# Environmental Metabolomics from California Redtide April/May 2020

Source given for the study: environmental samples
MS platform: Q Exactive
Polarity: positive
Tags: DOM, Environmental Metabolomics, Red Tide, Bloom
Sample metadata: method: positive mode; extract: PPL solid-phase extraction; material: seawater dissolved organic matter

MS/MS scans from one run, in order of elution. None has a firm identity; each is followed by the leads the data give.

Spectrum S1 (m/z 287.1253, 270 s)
83.086 [9] = C6H11+; 89.060 [5] = C4H9O2+; 98.985 [100] = H4O4P+; 99.044 [9] = C5H7O2+; 101.096 [6] = C6H13O+; 107.086 [3]; 125.000 [9] = C2H6O4P+; 131.070 [4]; 143.010 [51] = C2H8O5P+; 149.096 [3]; 173.096 [4]; 187.037 [35] = C4H12O6P+; 201.091 [4]; 243.099 [4] = C8H20O6P+
Interpretation: C10H24O7P+; most likely C10H23O7P as [M+H]+. No structure assigned. Likely class: Organic phosphoric acids and derivatives.
Possible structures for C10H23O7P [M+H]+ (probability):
- 6% O=P(OCCO)(OCCO)OCCCCCCO (in silico)
- 5% CCCCOCCOP(=O)(OCCO)OCCO (in silico)
- 89% not listed

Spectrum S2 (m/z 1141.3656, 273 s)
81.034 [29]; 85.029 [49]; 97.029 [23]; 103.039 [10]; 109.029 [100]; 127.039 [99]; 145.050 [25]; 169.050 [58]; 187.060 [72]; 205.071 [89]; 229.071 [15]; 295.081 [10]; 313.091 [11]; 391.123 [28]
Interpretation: Low-mass fragments fit 145.050 C6H9O4+, 127.039 C6H7O3+, 109.029 C6H5O2+, 103.039 C4H7O3+, 97.029 C5H5O2+, 85.029 C4H5O2+, 81.034 C5H5O+.

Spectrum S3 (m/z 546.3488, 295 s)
86.097 [14]; 87.045 [100] = C4H7O2+; 89.060 [24] = C4H9O2+; 131.070 [4]; 133.086 [20]; 159.113 [3]; 173.129 [6]; 177.112 [5] = C8H17O4+; 187.108 [7]; 201.123 [7]; 284.124 [4]; 302.135 [4]; 501.292 [4] = C22H45O12+; 546.352 [9] = C24H52NO12+ (precursor)
Interpretation: C24H52NO12+; most likely C24H48O12 as [M+NH4]+. No structure assigned.
Possible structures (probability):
- 28% C=COCCOCCOCCOCCOCCOCCOCCOCCOCCOCCOCCO as [M+NH4]+
- 19% NCCOCCOCCOCCOCCOCCOCCOCCOCCOCCOCCOCCO as [M+H]+
- 8% CCOCCOCCOCCOCCOCCOCCOCCOCCOCCOCCOC(C)=O as [M+NH4]+
- 4% OCCOCCOCCOCCOCCOCCNCCOCCOCCOCCOCCOCCO as [M+H]+
- 41% not listed

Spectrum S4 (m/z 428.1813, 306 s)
88.040 [3]; 91.055 [3]; 120.081 [77] = C8H10N+; 130.065 [11] = C9H8N+; 166.086 [13] = C9H12NO2+; 172.076 [8] = C11H10NO+; 175.087 [23] = C10H11N2O+; 190.086 [8] = C11H12NO2+; 217.097 [10] = C12H13N2O2+; 218.081 [3]; 235.108 [100] = C12H15N2O3+; 263.103 [9] = C13H15N2O4+; 393.153 [2]
Interpretation: [M+H]+ of C22H25N3O6; probably Asp-Phe-Phe, NC(CC(=O)O)C(=O)NC(Cc1ccccc1)C(=O)NC(Cc1ccccc1)C(=O)O or a near isomer.
Possible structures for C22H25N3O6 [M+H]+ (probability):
- 75% Asp-Phe-Phe, NC(CC(=O)O)C(=O)NC(Cc1ccccc1)C(=O)NC(Cc1ccccc1)C(=O)O
- 25% not listed

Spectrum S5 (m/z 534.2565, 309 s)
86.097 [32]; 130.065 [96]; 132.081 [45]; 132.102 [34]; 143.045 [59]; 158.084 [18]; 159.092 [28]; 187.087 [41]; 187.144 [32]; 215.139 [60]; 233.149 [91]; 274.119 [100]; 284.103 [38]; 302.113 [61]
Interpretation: Low-mass fragments fit 159.092 C10H11N2+, 143.045 C5H7N2O3+, 132.102 C6H14NO2+, 132.081 C9H10N+, 130.065 C9H8N+, 86.097 C5H12N+.

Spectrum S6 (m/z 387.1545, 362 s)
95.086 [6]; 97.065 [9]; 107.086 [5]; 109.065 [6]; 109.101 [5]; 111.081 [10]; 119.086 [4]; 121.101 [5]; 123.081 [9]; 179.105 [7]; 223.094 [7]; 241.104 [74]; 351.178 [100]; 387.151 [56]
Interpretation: Neutral losses: HCl to 351.178. Low-mass fragments fit 111.081 C7H11O+, 109.101 C8H13+, 109.065 C7H9O+, 107.086 C8H11+, 97.065 C6H9O+, 95.086 C7H11+.

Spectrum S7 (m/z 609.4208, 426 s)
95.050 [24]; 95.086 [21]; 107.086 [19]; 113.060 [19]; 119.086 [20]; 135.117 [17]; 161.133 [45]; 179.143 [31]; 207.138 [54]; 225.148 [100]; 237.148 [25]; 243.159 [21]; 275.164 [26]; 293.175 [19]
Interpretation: Formula candidates: C31H61O11+, score 0.79. If right, neutral C31H60O11, [M+H]+. Assuming C31H61O11+: assigned ions: 293.175 C17H25O4+, 275.164 C17H23O3+, 243.159 C13H23O4+, 237.148 C14H21O3+, 225.148 C13H21O3+, 207.138 C13H19O2+, 179.143 C12H19O+, 161.133 C12H17+, 135.117 C10H15+, 119.086 C9H11+, 113.060 C6H9O2+, 107.086 C8H11+, 95.086 C7H11+, 95.050 C6H7O+.

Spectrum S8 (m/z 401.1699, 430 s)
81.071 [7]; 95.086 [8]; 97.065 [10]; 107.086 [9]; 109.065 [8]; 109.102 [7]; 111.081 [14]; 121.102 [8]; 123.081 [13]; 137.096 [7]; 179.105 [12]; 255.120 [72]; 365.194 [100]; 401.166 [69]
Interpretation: Neutral losses: HCl to 365.194. Low-mass fragments fit 111.081 C7H11O+, 109.102 C8H13+, 109.065 C7H9O+, 107.086 C8H11+, 97.065 C6H9O+, 95.086 C7H11+, 81.071 C6H9+. Formula candidates: C24H30ClOS+, score 0.14.

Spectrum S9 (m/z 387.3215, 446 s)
81.071 [4]; 95.086 [5] = C7H11+; 97.065 [6] = C6H9O+; 99.045 [3]; 107.086 [5] = C8H11+; 109.065 [4]; 109.101 [5] = C8H13+; 121.101 [5]; 123.081 [7]; 135.117 [3]; 137.096 [4]; 139.075 [4]; 266.248 [50] = C17H32NO+; 284.258 [100] = C17H34NO2+
Interpretation: C21H43N2O4+; most likely C21H42N2O4 as [M+H]+. No structure assigned. Likely class: Carboxylic acids and derivatives.
Possible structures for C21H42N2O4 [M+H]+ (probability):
- 7% CCCCCCCCCCCC(O)CC(=O)NCCC[N+](C)(C)CC(=O)[O-] (in silico)
- 3% C[N+](C)(CCCNC(=O)CCCCCCCCCCCCCO)CC(=O)[O-] (in silico)
- 90% not listed

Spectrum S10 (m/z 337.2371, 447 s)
95.086 [6] = C7H11+; 97.065 [5] = C6H9O+; 107.086 [5] = C8H11+; 109.065 [5] = C7H9O+; 109.102 [5] = C8H13+; 119.086 [5] = C9H11+; 121.101 [5]; 123.081 [14]; 165.091 [4] = C10H13O2+; 181.086 [4] = C10H13O3+; 301.179 [6]; 319.190 [5]; 319.226 [32]; 337.237 [100] = C20H33O4+ (precursor)
Interpretation: C20H33O4+; most likely C20H32O4 as [M+H]+. No structure assigned.

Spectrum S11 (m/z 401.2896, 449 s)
81.071 [100] = C6H9+; 93.070 [40] = C7H9+; 95.086 [61] = C7H11+; 97.065 [40] = C6H9O+; 107.086 [43] = C8H11+; 109.102 [39] = C8H13+; 121.101 [53]; 123.081 [33]; 123.117 [47] = C9H15+; 133.101 [45]; 203.179 [58] = C15H23+; 221.190 [35] = C15H25O+; 239.200 [43] = C15H27O2+; 365.194 [37]
Interpretation: Ion formula probably C22H41O6+.

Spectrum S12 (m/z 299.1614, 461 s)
83.086 [18] = C6H11+; 95.086 [25] = C7H11+; 97.065 [19] = C6H9O+; 98.985 [100] = H4O4P+; 107.086 [19] = C8H11+; 109.065 [17] = C7H9O+; 109.102 [28] = C8H13+; 113.060 [19] = C6H9O2+; 121.101 [29]; 123.081 [36]; 143.010 [89] = C2H8O5P+; 199.073 [20] = C6H16O5P+; 241.143 [22]; 243.099 [21] = C8H20O6P+
Interpretation: Tentatively Bis(2-butoxyethyl) hydrogen phosphate, CCCCOCCOP(=O)(O)OCCOCCCC or a related isomer (C12H27O6P, [M+H]+).
Possible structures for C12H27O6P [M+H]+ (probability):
- 14% Bis(2-butoxyethyl) hydrogen phosphate, CCCCOCCOP(=O)(O)OCCOCCCC
- 86% not listed

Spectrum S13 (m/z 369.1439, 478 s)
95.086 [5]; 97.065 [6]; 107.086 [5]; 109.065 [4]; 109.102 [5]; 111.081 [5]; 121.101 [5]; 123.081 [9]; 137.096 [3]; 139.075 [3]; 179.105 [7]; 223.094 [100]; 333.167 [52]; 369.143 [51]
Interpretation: Neutral losses: HCl to 333.167. Low-mass fragments fit 111.081 C7H11O+, 97.065 C6H9O+.

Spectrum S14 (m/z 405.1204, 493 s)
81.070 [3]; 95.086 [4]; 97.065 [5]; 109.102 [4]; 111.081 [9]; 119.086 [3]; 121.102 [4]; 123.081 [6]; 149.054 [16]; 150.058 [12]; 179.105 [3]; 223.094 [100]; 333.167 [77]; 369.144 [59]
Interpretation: Neutral losses: HCl to 369.144. Low-mass fragments fit 111.081 C7H11O+, 97.065 C6H9O+.

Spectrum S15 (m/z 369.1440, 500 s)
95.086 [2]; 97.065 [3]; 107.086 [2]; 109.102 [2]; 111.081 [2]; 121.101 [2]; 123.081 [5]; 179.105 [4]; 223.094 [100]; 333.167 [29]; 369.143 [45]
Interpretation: Neutral losses: HCl to 333.167.

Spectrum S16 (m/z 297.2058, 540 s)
81.070 [26] = C6H9+; 95.086 [62] = C7H11+; 107.086 [34] = C8H11+; 109.102 [65] = C8H13+; 119.086 [26] = C9H11+; 121.101 [36]; 123.081 [47]; 123.117 [27] = C9H15+; 125.096 [26] = C8H13O+; 135.117 [45] = C10H15+; 175.148 [27] = C13H19+; 261.146 [100]; 261.185 [30] = C17H25O2+; 279.196 [35] = C17H27O3+
Interpretation: The ion is C17H29O4+.

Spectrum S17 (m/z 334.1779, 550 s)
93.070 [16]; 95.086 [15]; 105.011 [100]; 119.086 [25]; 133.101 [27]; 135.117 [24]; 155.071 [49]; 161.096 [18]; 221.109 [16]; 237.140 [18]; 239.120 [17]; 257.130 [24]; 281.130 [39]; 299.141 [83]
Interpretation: Reads as calcium adduct ion (CaC13H30N2O5+).

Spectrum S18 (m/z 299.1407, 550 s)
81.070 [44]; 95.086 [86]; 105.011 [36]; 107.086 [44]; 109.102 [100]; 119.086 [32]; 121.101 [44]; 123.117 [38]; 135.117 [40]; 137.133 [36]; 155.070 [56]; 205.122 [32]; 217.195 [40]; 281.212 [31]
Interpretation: Low-mass fragments fit 155.070 C8H11O3+, 137.133 C10H17+, 135.117 C10H15+, 123.117 C9H15+, 119.086 C9H11+, 109.102 C8H13+, 107.086 C8H11+, 95.086 C7H11+, 81.070 C6H9+. Formula candidates: C15H24O4P+, score 0.48.

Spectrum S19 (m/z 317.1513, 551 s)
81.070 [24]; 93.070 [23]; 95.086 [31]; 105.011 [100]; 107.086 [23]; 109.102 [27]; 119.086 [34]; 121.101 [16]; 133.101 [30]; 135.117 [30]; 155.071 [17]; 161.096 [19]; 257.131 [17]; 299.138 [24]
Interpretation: Neutral losses: C2H4O2 to 257.131. Low-mass fragments fit 155.071 C8H11O3+, 135.117 C10H15+, 119.086 C9H11+, 109.102 C8H13+, 107.086 C8H11+, 95.086 C7H11+, 93.070 C7H9+, 81.070 C6H9+. Formula candidates: C15H26O5P+, score 0.38.

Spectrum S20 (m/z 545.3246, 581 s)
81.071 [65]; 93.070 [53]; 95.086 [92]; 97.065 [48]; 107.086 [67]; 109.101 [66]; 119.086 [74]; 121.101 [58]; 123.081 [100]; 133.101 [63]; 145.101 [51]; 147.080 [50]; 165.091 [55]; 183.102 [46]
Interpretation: Low-mass fragments fit 147.080 C10H11O+, 145.101 C11H13+, 119.086 C9H11+, 109.101 C8H13+, 107.086 C8H11+, 97.065 C6H9O+, 95.086 C7H11+, 93.070 C7H9+, 81.071 C6H9+. Formula candidates: C35H45O5+, score 0.08.

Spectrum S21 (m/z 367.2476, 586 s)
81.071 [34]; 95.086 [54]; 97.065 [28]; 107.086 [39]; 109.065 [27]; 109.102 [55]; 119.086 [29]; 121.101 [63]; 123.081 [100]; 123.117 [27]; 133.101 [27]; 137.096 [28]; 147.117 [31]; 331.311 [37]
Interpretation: Low-mass fragments fit 147.117 C11H15+, 123.117 C9H15+, 119.086 C9H11+, 109.102 C8H13+, 109.065 C7H9O+, 107.086 C8H11+, 97.065 C6H9O+, 95.086 C7H11+, 81.071 C6H9+.

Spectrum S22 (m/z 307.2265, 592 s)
81.071 [24] = C6H9+; 95.086 [42] = C7H11+; 107.086 [32] = C8H11+; 109.065 [28] = C7H9O+; 109.102 [50] = C8H13+; 119.086 [23] = C9H11+; 121.101 [39]; 123.081 [59]; 123.117 [26] = C9H15+; 135.117 [20] = C10H15+; 137.096 [23]; 189.127 [47] = C13H17O+; 190.131 [100]; 307.225 [29] = C19H31O3+ (precursor)
Interpretation: The ion is C19H31O3+.

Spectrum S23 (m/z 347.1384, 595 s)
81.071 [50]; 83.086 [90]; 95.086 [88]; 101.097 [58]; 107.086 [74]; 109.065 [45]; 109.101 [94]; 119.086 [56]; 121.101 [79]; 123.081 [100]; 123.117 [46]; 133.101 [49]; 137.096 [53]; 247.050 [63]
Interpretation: Low-mass fragments fit 123.117 C9H15+, 119.086 C9H11+, 109.101 C8H13+, 109.065 C7H9O+, 107.086 C8H11+, 101.097 C6H13O+, 95.086 C7H11+, 83.086 C6H11+, 81.071 C6H9+. Formula candidates: C12H29O7P2+, score 0.50; C13H23N4O5S+, score 0.34; C21H19N2O3+, score 0.10.

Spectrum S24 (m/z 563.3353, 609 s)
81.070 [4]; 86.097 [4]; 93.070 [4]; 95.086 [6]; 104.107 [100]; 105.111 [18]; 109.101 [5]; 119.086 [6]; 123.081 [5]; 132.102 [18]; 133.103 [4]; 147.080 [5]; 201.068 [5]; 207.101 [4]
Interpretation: Low-mass fragments fit 132.102 C6H14NO2+, 119.086 C9H11+, 104.107 C5H14NO+, 95.086 C7H11+.

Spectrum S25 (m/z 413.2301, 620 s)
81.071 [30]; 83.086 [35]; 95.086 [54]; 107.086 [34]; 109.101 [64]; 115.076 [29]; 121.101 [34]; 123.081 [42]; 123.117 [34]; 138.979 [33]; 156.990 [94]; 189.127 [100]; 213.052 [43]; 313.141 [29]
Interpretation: Low-mass fragments fit 123.117 C9H15+, 115.076 C6H11O2+, 109.101 C8H13+, 107.086 C8H11+, 95.086 C7H11+, 83.086 C6H11+, 81.071 C6H9+. Formula candidates: C18H38O8P+, score 0.21.

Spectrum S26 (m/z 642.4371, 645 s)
81.070 [3]; 86.097 [4] = C5H12N+; 95.086 [5] = C7H11+; 97.065 [3]; 104.107 [100] = C5H14NO+; 107.086 [3]; 109.065 [4]; 109.102 [5] = C8H13+; 121.102 [4]; 123.081 [7]; 132.102 [21] = C6H14NO2+; 133.101 [3]; 178.107 [3]; 642.436 [55] = C38H60NO7+ (precursor)
Interpretation: Ion formula probably C38H60NO7+.
Possible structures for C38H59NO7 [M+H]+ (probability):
- 14% CCC=CCC=CCC=CCC=CCC=CCC=CCC=CCC=CCCC(=O)OCC(O)COC(OCC[N+](C)(C)C)C(=O)[O-] (in silico)
- 86% not listed

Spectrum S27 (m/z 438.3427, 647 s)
85.102 [33] = C6H13+; 87.045 [22] = C4H7O2+; 89.060 [83] = C4H9O2+; 95.086 [22] = C7H11+; 103.039 [100] = C4H7O3+; 103.076 [77] = C5H11O2+; 109.102 [26] = C8H13+; 121.086 [14]; 121.101 [17]; 123.081 [27]; 133.086 [51]; 207.122 [14] = C9H19O5+; 239.148 [21]; 421.361 [16]
Interpretation: C22H48NO7+; most likely C22H44O7 as [M+NH4]+. No structure assigned.
Possible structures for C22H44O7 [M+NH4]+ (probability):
- 30% 3,6,9,12,15-Pentaoxaheptacosanoicacid, CCCCCCCCCCCCOCCOCCOCCOCCOCC(=O)O
- 3% CCCCCCCCCCCCOC(=O)COCCOCCOCCOCCO (in silico)
- 67% not listed

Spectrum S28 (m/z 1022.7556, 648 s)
81.071 [9] = C6H9+; 87.045 [14] = C4H7O2+; 97.065 [11] = C6H9O+; 99.081 [16] = C6H11O+; 101.096 [10] = C6H13O+; 115.076 [43] = C6H11O2+; 117.091 [100] = C6H13O2+; 157.122 [10] = C9H17O2+; 159.138 [6] = C9H19O2+; 175.133 [40] = C9H19O3+; 233.175 [14] = C12H25O4+; 291.217 [3]; 447.346 [4]
Interpretation: [M+NH4]+ of C51H104O18; best candidate, uncertain: CC(O)COC(C)COC(C)COC(C)COC(C)COC(C)COC(C)COC(C)COC(C)COC(C)COC(C)COC(C)COC(C)COC(C)COC(C)COC(C)COC(C)CO.
Possible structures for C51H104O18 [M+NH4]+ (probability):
- 61% CC(O)COC(C)COC(C)COC(C)COC(C)COC(C)COC(C)COC(C)COC(C)COC(C)COC(C)COC(C)COC(C)COC(C)COC(C)COC(C)COC(C)CO
- 39% not listed
